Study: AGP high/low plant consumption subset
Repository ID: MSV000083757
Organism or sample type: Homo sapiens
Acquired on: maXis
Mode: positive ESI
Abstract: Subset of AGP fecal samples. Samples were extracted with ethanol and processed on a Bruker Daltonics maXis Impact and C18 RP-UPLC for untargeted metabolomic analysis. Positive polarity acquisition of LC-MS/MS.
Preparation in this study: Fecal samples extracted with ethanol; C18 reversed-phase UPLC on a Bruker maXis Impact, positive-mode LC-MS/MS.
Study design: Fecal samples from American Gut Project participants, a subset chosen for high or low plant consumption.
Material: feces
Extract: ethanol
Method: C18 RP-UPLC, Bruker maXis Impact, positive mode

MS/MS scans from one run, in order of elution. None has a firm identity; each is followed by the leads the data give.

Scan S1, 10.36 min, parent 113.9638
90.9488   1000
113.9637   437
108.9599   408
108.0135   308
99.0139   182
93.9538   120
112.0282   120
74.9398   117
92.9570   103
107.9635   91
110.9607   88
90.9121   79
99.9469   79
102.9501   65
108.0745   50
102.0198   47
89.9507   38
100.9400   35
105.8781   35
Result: Reads as inorganic or metal-containing ion. A better scan would help confirm this. Confidence 0.78.

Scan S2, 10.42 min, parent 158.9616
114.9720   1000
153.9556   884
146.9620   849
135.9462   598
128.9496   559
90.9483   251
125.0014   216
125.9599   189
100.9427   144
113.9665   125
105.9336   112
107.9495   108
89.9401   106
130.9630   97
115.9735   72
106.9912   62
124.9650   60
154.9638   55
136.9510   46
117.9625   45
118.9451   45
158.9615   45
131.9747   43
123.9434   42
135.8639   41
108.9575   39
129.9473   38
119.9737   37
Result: Reads as inorganic or metal-containing ion. Confidence 0.80.

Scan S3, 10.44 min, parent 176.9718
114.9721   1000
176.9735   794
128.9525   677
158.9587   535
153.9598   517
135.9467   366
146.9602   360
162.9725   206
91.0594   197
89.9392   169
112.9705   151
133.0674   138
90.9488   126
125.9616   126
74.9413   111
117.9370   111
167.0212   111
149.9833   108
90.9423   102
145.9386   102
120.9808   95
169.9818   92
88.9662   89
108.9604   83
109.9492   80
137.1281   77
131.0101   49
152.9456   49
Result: Probably not a sample metabolite as such: iron adduct ion, FeC3H7NO4+. Confidence 0.84.

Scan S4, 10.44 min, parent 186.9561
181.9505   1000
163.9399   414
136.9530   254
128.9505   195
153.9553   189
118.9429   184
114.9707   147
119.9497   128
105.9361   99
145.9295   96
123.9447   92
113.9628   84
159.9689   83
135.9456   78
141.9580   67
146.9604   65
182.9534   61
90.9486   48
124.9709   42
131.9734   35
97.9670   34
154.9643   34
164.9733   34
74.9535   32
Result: Reads as inorganic or metal-containing ion. Confidence 0.80.

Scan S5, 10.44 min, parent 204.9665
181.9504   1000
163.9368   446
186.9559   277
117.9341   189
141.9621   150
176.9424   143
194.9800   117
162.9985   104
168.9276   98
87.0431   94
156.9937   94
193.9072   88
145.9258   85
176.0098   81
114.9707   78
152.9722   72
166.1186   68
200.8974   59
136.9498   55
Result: Reads as inorganic or metal-containing ion. Confidence 0.65.

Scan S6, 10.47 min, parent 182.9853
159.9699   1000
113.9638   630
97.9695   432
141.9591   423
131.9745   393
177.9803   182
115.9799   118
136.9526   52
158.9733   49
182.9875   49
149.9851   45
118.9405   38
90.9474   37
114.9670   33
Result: Reads as inorganic or metal-containing ion. Confidence 0.80.

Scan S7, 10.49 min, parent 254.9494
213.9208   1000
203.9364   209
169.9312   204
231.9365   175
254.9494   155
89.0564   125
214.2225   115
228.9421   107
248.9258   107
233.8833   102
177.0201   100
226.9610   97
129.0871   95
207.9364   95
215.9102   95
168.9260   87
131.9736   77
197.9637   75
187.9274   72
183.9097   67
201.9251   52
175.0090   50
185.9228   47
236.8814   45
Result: Reads as inorganic or metal-containing ion. Confidence 0.65.

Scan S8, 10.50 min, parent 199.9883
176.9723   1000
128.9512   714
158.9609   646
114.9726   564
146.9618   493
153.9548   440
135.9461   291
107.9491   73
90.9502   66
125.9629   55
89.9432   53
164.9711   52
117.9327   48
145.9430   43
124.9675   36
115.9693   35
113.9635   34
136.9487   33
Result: Reads as inorganic or metal-containing ion. Confidence 0.80.

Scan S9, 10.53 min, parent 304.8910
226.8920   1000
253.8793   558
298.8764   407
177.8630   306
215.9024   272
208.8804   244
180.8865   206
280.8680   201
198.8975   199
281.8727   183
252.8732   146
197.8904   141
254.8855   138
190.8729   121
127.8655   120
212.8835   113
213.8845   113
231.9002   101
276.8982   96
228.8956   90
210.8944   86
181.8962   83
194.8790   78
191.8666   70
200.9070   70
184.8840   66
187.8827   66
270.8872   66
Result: Reads as inorganic or metal-containing ion. Confidence 0.80.

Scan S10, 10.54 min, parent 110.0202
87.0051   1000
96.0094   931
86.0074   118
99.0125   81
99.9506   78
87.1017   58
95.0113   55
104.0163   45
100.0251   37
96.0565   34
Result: Probably not a sample metabolite as such: magnesium adduct ion, MgC2H4N3O+. A better scan would help confirm this. Confidence 0.90.

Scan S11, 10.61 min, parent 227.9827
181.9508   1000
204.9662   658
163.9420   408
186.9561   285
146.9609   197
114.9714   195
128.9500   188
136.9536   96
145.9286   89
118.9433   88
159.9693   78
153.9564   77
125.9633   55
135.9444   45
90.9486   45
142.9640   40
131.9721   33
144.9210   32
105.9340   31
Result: Reads as inorganic or metal-containing ion. Confidence 0.80.

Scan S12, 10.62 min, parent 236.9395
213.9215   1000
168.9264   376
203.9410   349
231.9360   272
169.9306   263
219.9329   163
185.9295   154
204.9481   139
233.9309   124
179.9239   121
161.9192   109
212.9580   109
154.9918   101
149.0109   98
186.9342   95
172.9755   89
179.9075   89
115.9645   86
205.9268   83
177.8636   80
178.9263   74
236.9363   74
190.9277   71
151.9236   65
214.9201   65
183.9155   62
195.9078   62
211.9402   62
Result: Reads as inorganic or metal-containing ion. Confidence 0.80.

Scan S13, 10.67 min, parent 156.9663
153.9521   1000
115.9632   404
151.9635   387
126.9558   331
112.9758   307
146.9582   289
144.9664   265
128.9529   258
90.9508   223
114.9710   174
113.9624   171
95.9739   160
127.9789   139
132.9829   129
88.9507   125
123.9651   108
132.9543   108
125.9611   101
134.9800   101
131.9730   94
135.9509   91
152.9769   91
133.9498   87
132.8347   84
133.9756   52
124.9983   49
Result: Reads as inorganic or metal-containing ion. A better scan would help confirm this. Confidence 0.71.

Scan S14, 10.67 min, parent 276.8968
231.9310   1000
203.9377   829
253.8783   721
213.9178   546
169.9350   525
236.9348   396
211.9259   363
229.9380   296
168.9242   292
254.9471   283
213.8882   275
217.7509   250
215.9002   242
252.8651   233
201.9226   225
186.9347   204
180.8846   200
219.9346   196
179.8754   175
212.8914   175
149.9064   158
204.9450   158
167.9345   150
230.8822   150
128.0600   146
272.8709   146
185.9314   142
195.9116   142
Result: Reads as inorganic or metal-containing ion. Confidence 0.65.

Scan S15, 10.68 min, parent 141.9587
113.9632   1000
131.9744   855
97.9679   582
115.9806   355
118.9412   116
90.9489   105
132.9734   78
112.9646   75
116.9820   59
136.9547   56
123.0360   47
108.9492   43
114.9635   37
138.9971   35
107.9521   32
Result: Reads as inorganic or metal-containing ion. Confidence 0.80.

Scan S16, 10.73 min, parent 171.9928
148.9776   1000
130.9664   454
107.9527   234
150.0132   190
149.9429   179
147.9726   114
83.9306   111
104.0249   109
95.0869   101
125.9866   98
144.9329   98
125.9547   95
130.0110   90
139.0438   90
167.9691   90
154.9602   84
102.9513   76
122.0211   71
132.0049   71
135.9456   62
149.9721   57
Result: Reads as inorganic or metal-containing ion. Confidence 0.65.

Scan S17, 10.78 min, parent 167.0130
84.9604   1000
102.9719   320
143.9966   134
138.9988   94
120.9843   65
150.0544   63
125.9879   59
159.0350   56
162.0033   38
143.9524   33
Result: Reads as inorganic or metal-containing ion. Confidence 0.80.

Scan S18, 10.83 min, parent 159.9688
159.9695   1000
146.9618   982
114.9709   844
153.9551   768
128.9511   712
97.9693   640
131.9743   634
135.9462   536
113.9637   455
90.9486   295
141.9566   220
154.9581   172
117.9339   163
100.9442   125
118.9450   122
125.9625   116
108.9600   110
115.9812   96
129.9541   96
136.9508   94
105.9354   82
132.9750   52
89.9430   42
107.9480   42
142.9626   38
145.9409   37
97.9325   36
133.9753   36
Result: Reads as inorganic or metal-containing ion. Confidence 0.80.

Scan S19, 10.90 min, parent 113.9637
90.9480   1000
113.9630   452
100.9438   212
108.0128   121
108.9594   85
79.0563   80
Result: Probably not a sample metabolite as such: iron adduct ion, FeC2H4NO+. Confidence 0.96.
